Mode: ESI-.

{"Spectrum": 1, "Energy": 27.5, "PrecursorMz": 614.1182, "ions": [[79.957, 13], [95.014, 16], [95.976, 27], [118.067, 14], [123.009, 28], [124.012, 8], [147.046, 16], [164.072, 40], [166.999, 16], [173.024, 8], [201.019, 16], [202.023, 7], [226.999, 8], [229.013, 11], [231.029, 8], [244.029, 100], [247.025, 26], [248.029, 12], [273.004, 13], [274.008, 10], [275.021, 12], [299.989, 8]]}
Fragments with one fitting formula: 118.067 C8H8N-, 95.014 C5H3O2-. Formula: undetermined. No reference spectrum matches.

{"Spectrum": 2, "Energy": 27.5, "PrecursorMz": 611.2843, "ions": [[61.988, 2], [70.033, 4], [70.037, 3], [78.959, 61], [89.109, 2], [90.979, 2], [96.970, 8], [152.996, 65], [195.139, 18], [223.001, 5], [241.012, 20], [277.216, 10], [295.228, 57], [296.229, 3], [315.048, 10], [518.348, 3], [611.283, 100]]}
Likely the lipid PI 18:1 (C27H49O13P, [M-H]-). Estimated probability 0.72.
Fragment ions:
- 611.283 C27H48O13P- precursor
- 295.228 C18H31O3-
- 241.012 C6H10O8P-
- 223.001 C6H8O7P-
- 195.139 C12H19O2-
- 152.996 C3H6O5P-
- 96.970 H2O4P-
- 78.959 O3P-

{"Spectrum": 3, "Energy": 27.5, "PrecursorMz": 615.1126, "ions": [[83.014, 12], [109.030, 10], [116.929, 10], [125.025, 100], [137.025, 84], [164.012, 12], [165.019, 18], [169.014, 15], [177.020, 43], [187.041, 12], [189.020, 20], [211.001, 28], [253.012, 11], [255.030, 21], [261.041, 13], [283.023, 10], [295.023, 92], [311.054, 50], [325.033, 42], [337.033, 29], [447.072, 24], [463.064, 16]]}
Tentative composition C26H28ClO15-. Estimated probability 0.57.
Fragment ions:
- 463.064 C18H20ClO12-
- 337.033 C12H14ClO9-
- 325.033 C11H14ClO9-
- 311.054 C11H16ClO8-
- 295.023 C10H12ClO8-
- 283.023 C9H12ClO8-
- 261.041 C13H9O6-
- 253.012 C8H10ClO7-
- 211.001 C6H8ClO6-
- 187.041 C11H7O3-
- 177.020 C9H5O4-
- 169.014 C7H5O5-
- 165.019 C8H5O4-
- 137.025 C7H5O3-
- 125.025 C6H5O3-
- 109.030 C6H5O2-
- 83.014 C4H3O2-

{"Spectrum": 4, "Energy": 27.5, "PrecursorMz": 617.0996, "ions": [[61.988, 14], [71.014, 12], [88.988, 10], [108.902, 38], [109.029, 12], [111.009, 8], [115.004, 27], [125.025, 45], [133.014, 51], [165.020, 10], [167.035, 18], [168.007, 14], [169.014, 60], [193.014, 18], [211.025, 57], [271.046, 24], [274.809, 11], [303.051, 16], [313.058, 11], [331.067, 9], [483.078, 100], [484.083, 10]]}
Fragments with one fitting formula: 125.025 C6H5O3-, 115.004 C4H3O4-, 111.009 C5H3O3-, 109.029 C6H5O2-, 71.014 C3H3O2-. Formula: undetermined. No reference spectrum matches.

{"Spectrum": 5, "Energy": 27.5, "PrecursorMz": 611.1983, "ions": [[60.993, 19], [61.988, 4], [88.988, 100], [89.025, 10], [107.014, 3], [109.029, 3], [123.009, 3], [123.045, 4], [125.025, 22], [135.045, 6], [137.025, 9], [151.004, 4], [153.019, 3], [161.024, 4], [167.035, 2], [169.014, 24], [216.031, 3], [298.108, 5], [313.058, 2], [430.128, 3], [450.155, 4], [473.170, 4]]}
Tentative composition C28H35O15-. Estimated probability 0.78.
Fragment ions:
- 169.014 C7H5O5-
- 137.025 C7H5O3-
- 135.045 C8H7O2-
- 125.025 C6H5O3-
- 89.025 C3H5O3-
- 88.988 C2HO4-
- 60.993 CHO3-

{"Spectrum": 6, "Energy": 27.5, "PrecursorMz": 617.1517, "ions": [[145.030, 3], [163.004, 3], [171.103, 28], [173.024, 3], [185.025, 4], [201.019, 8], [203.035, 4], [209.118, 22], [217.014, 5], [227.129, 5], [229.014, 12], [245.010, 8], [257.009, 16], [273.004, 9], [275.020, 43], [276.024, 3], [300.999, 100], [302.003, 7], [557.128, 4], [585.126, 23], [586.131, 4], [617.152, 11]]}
Tentative composition C29H29O15-. Estimated probability 0.63.
Fragment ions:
- 617.152 C29H29O15- precursor
- 585.126 C28H25O14- loss of CH4O
- 275.020 C13H7O7-
- 227.129 C12H19O4-
- 209.118 C12H17O3-
- 171.103 C9H15O3-

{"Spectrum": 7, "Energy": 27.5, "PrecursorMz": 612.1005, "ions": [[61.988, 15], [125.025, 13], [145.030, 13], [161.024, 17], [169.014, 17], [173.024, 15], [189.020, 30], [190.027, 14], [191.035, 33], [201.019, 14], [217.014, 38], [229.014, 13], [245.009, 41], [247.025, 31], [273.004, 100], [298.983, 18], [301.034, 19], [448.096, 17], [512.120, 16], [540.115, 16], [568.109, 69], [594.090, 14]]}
Losses from the precursor: H2O to 594.090. Fragments with one fitting formula: 125.025 C6H5O3-. Formula: undetermined. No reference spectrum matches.

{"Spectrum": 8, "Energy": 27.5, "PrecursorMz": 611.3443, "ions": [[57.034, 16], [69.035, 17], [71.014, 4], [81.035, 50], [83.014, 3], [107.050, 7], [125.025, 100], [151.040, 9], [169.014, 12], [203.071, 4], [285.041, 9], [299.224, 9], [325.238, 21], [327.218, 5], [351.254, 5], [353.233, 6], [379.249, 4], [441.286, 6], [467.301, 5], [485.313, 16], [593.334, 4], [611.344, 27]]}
C32H51O11-; most likely C32H52O11 as [M-H]-. No structure assigned. Estimated probability 0.85.
Fragment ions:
- 611.344 C32H51O11- precursor
- 593.334 C32H49O10- loss of H2O
- 485.313 C26H45O8-
- 467.301 C26H43O7-
- 441.286 C24H41O7-
- 379.249 C22H35O5-
- 353.233 C20H33O5-
- 351.254 C21H35O4-
- 327.218 C18H31O5-
- 325.238 C19H33O4-
- 299.224 C17H31O4-
- 285.041 C15H9O6-
- 203.071 C12H11O3-
- 169.014 C7H5O5-
- 151.040 C8H7O3-
- 125.025 C6H5O3-
- 107.050 C7H7O-
- 81.035 C5H5O-
- 69.035 C4H5O-
- 57.034 C3H5O-

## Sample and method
Species named by the depositors: Persicaria chinensis
Acquired on: Q Exactive
Study: Reference metabolome of Persicaria chinensis, several tissues, redundant spectra removed
